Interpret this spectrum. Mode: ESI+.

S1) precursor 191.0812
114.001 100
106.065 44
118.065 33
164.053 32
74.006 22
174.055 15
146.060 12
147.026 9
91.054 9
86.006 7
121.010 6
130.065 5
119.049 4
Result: Losses from the precursor: NH3 to 174.055, CH3NO to 146.060. Ion formula C10H11N2O2+; adduct and structure open. Another ion of the same compound would help confirm this. Much of the strong signal is not assigned to this ion. Retention 2.2 min.

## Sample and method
Species named by the depositors: Mus musculus
Acquired on: Q Exactive
Sample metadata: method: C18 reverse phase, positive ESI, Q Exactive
Project: ABX 3D Mouse Plates 17-21
Tags: Antibiotics, mouse models
